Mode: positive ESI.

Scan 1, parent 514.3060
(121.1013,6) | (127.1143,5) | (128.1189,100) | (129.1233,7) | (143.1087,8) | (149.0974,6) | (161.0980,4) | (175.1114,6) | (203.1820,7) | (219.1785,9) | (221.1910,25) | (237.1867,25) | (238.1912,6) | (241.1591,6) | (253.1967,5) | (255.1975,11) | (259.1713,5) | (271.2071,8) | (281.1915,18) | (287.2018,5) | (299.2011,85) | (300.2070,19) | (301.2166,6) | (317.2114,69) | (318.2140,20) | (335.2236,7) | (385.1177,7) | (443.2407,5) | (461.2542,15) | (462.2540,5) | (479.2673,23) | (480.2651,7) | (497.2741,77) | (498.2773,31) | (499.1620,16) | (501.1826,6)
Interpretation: Ion C26H44NO9+, likely [M+NH4]+ of C26H40O9; structure open. A better scan would help confirm this. Estimated probability 0.83. tR 0.5 min.
Peak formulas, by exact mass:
- 497.2741: C26H41O9+ loss of NH3
- 479.2673: C26H39O8+ loss of H2O + NH3
- 461.2542: C26H37O7+ loss of 2 H2O + NH3
- 443.2407: C26H35O6+ loss of H9NO3
- 317.2114: C20H29O3+
- 301.2166: C20H29O2+
- 287.2018: C19H27O2+
- 281.1915: C20H25O+
- 271.2071: C19H27O+
- 259.1713: C17H23O2+
- 253.1967: C19H25+
- 241.1591: C17H21O+
- 237.1867: C15H25O2+
- 221.1910: C15H25O+
- 175.1114: C12H15O+
- 149.0974: C10H13O+
- 121.1013: C9H13+

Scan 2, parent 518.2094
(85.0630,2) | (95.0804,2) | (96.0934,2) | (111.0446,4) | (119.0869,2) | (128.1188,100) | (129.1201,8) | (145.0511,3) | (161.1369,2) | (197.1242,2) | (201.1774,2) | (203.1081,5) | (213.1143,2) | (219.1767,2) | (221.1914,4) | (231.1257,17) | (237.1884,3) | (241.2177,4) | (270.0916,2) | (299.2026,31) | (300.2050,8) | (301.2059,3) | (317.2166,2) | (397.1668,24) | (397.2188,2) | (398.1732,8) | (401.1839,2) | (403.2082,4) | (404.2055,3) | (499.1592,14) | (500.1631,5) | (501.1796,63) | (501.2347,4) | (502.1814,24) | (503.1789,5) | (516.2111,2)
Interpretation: Tentative composition C23H36NO10S+. Estimated probability 0.53. tR 0.5 min.
Peak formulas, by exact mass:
- 501.1796: C23H33O10S+ loss of NH3
- 397.1668: C20H29O6S+
- 241.2177: C15H29O2+
- 221.1914: C15H25O+

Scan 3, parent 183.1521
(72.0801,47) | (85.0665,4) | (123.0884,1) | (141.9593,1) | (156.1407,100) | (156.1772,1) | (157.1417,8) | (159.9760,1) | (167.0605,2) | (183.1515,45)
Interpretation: Mass differences fit HCN to 156.1407. tR 0.6 min.

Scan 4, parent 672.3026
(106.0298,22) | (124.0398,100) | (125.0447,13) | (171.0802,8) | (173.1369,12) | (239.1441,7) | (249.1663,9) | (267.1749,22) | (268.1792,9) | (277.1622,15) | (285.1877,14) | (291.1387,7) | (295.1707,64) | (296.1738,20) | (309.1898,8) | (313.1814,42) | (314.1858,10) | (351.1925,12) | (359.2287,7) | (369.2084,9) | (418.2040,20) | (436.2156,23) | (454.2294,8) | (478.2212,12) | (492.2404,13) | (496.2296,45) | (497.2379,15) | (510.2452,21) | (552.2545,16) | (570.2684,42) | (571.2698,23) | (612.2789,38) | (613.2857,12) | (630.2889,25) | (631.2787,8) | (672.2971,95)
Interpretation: Tentative composition C35H46NO12+. Estimated probability 0.75. tR 3.5 min.
Peak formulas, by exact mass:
- 672.2971: precursor
- 631.2787: C33H43O12+ loss of C2H3N
- 630.2889: C33H44NO11+ loss of C2H2O
- 612.2789: C33H42NO10+ loss of C2H4O2
- 570.2684: C31H40NO9+
- 552.2545: C31H38NO8+
- 510.2452: C29H36NO7+
- 497.2379: C25H37O10+
- 496.2296: C28H34NO7+
- 478.2212: C28H32NO6+
- 454.2294: C19H36NO11+
- 351.1925: C23H27O3+
- 309.1898: C14H29O7+
- 295.1707: C20H23O2+
- 291.1387: C20H19O2+
- 285.1877: C19H25O2+
- 277.1622: C13H25O6+
- 267.1749: C19H23O+
- 249.1663: C12H25O5+
- 239.1441: C17H19O+
- 171.0802: C12H11O+
- 124.0398: C6H6NO2+
- 106.0298: C6H4NO+

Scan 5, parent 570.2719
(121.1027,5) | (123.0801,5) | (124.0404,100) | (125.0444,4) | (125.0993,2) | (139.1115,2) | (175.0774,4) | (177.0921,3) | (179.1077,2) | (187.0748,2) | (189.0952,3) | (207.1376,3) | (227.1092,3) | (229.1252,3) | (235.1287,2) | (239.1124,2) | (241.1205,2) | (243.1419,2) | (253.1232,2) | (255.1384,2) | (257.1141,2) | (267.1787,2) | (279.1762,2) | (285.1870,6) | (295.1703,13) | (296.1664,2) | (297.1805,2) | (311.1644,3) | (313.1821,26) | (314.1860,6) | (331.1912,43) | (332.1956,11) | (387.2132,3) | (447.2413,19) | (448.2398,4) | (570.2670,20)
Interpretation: Ion C31H40NO9+, likely [M+H]+ of C31H39NO9; structure open. Estimated probability 0.88. tR 4.1 min.
Peak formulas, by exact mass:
- 570.2670: precursor
- 447.2413: C25H35O7+
- 331.1912: C20H27O4+
- 295.1703: C20H23O2+
- 285.1870: C19H25O2+
- 124.0404: C6H6NO2+
- 123.0801: C8H11O+
- 121.1027: C9H13+

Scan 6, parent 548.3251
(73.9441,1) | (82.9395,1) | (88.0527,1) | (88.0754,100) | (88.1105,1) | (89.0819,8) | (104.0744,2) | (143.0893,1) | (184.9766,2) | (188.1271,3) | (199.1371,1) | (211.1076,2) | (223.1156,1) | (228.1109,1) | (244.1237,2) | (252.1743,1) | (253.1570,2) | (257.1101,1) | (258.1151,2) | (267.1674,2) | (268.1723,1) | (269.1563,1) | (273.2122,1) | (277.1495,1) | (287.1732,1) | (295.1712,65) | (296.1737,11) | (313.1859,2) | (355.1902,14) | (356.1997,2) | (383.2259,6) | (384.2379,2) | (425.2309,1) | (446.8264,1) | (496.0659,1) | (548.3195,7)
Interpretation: Fragments with one fitting formula: 88.0754 C4H10NO+. Candidate ion formulas, none certain: C27H50NO8S+ (score 0.12, explains 92%). tR 4.6 min.

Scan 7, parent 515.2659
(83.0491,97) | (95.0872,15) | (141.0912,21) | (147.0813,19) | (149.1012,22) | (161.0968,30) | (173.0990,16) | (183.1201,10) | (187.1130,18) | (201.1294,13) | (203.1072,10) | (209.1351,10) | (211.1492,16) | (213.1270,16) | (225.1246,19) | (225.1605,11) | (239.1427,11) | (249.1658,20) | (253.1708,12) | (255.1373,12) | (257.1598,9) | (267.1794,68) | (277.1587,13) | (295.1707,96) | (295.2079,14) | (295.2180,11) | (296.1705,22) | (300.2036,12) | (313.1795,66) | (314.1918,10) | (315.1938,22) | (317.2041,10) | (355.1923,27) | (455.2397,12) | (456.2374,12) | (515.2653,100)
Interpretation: Tentative composition C29H39O8+. Estimated probability 0.80. tR 4.7 min.
Peak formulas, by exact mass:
- 515.2653: precursor
- 455.2397: C27H35O6+ loss of C2H4O2
- 355.1923: C22H27O4+
- 315.1938: C20H27O3+
- 313.1795: C20H25O3+
- 295.1707: C20H23O2+
- 277.1587: C20H21O+
- 267.1794: C12H27O6+
- 255.1373: C17H19O2+
- 249.1658: C19H21+
- 239.1427: C17H19O+
- 225.1246: C16H17O+
- 213.1270: C15H17O+
- 211.1492: C16H19+
- 203.1072: C13H15O2+
- 187.1130: C13H15O+
- 161.0968: C11H13O+
- 147.0813: C10H11O+
- 141.0912: C8H13O2+
- 95.0872: C7H11+
- 83.0491: C5H7O+

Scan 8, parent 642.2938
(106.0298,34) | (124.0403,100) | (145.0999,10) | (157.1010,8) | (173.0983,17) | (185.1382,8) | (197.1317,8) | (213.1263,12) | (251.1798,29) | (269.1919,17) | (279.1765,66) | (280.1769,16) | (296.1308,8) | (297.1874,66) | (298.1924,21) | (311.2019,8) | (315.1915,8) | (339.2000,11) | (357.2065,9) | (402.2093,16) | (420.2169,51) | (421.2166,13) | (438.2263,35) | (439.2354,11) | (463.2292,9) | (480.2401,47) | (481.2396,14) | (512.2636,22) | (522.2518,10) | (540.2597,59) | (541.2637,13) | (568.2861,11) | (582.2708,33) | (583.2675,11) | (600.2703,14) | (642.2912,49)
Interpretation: Tentatively C=C1C(OC(C)=O)CC(OC(=O)c2cccnc2)C(C)(C)C=CC(C)C(=O)C2(OC(C)=O)CC(C)C(OC(C)=O)C2C1OC(C)=O or a related isomer (C34H43NO11, [M+H]+). Estimated probability 0.51. tR 4.7 min.
Peak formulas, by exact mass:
- 642.2912: precursor
- 582.2708: C32H40NO9+ loss of C2H4O2
- 568.2861: C32H42NO8+ loss of C2H2O3
- 540.2597: C30H38NO8+
- 522.2518: C30H36NO7+
- 512.2636: C29H38NO7+
- 438.2263: C26H32NO5+
- 421.2166: C23H33O7+
- 420.2169: C26H30NO4+
- 357.2065: C22H29O4+
- 339.2000: C15H31O8+
- 315.1915: C20H27O3+
- 311.2019: C21H27O2+
- 269.1919: C19H25O+
- 251.1798: C19H23+
- 213.1263: C15H17O+
- 197.1317: C15H17+
- 157.1010: C12H13+
- 145.0999: C11H13+
- 124.0403: C6H6NO2+
- 106.0298: C6H4NO+
Structure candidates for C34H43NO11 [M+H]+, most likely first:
- C=C1C(OC(C)=O)CC(OC(=O)c2cccnc2)C(C)(C)C=CC(C)C(=O)C2(OC(C)=O)CC(C)C(OC(C)=O)C2C1OC(C)=O: 0.27
- C=C1CC(OC(C)=O)C(OC(=O)c2cccnc2)C(C)(C)C=CC(C)C(=O)C2(OC(C)=O)CC(C)C(OC(C)=O)C2C1OC(C)=O: 0.08
- not listed: 0.65

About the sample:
MS platform: Maxis II q-TOF
Preparation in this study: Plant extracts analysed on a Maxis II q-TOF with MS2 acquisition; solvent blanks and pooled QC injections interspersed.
Run type: pooled QC
Title: Various plant parts
Keywords: Euphorbia, LC-MS
